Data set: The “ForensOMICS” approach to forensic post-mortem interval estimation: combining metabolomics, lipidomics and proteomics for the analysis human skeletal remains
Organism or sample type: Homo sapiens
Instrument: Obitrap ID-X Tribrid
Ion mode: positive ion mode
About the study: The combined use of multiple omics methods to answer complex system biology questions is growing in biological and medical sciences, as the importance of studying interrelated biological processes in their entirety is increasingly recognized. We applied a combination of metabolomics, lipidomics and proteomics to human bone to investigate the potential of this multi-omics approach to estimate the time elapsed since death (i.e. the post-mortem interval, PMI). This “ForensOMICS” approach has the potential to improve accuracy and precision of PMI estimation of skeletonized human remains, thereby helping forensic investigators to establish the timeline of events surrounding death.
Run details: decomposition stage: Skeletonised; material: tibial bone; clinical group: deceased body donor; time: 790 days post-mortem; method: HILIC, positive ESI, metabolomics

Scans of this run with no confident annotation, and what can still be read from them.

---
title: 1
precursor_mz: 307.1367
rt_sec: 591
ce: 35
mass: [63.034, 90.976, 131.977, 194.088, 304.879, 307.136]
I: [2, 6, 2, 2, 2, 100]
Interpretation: Best ion formula, uncertain: C12H20N4NaO4+. This scan alone may not settle the call.

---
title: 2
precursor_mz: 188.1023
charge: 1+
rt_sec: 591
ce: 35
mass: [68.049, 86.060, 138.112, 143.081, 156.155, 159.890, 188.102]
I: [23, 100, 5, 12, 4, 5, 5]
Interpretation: [M+H]+ of C7H13N3O3; a weak lead is N-(2-amino-2-oxoethyl)-4-hydroxypyrrolidine-2-carboxamide, NC(=O)CNC(=O)C1CC(O)CN1 or something close to it. Likely class: Carboxylic acids and derivatives. Confidence 0.66.
Fragment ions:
  m/z 188.102 C7H14N3O3+ (precursor)
  m/z 143.081 C6H11N2O2+ loss of CH3NO
  m/z 86.060 C4H8NO+ loss of C3H6N2O2
  m/z 68.049 C4H6N+ loss of C3H8N2O3
Candidates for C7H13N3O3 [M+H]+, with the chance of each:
  N-(2-amino-2-oxoethyl)-4-hydroxypyrrolidine-2-carboxamide, NC(=O)CNC(=O)C1CC(O)CN1 0.66
  other 0.34

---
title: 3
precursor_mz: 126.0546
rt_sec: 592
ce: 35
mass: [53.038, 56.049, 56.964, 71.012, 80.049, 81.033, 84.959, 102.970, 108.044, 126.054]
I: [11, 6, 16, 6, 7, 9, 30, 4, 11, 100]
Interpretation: Ion C6H8NO2+, likely [M+H]+ of C6H7NO2; structure open. Confidence 0.80.
Fragment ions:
  m/z 126.054 C6H8NO2+ (precursor)
  m/z 108.044 C6H6NO+ loss of H2O
  m/z 81.033 C5H5O+ loss of CH3NO
  m/z 80.049 C5H6N+ loss of CH2O2
  m/z 71.012 C3H3O2+ loss of C3H5N
  m/z 56.049 C3H6N+ loss of C3H2O2
  m/z 53.038 C4H5+ loss of C2H3NO2
Candidates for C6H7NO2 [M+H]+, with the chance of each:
  7-methyl-4H-1,4-oxazepin-5-one, CC1=CC(=O)NC=CO1 0.09
  2-methyl-4H-1,4-oxazepin-5-one, CC1=CNC(=O)C=CO1 0.06
  Cc1occc(=O)c1N (in silico) 0.04
  2-methyl-1,4-oxazepin-6-ol, CC1=CN=CC(O)=CO1 0.03
  Cc1c(N)occc1=O (in silico) 0.03
  other 0.75

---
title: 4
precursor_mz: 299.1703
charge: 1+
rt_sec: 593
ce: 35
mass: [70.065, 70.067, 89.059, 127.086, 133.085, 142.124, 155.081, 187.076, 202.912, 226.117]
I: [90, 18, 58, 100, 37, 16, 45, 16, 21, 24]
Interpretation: Best ion formula, uncertain: C13H23N4O4+. Confidence 0.57.
Fragment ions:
  m/z 226.117 C10H16N3O3+ loss of C3H7NO
  m/z 155.081 C7H11N2O2+ loss of C6H12N2O2
  m/z 133.085 C6H13O3+ loss of C7H10N4O
  m/z 127.086 C6H11N2O+ loss of C7H12N2O3
  m/z 89.059 C4H9O2+
  m/z 70.065 C4H8N+

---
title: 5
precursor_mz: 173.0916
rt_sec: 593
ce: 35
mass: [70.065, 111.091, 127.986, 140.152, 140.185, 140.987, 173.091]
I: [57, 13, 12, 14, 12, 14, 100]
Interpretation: Best ion formula, uncertain: C7H13N2O3+. Likely class: Carboxylic acids and derivatives. May be an in-source fragment. Confidence 0.88. The spectrum may be mixed.
Fragment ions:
  m/z 173.091 C7H13N2O3+ (precursor)
  m/z 111.091 C6H11N2+ loss of CH2O3
  m/z 70.065 C4H8N+ loss of C3H5NO3

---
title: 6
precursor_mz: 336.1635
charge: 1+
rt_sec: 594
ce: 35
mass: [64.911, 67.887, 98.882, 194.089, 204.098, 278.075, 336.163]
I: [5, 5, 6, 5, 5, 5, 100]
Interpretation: The ion is C13H23N5NaO4+. Another ion of the same compound would help confirm this.

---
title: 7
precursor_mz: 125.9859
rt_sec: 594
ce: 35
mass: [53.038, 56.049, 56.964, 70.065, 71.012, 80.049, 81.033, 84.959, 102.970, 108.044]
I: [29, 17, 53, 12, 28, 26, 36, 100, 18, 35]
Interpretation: No formula scored well. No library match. The spectrum may be mixed.

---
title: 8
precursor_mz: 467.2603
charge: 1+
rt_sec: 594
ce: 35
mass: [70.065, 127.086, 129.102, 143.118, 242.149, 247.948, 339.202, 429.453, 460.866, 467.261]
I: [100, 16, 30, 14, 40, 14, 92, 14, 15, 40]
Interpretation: No formula scored well. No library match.
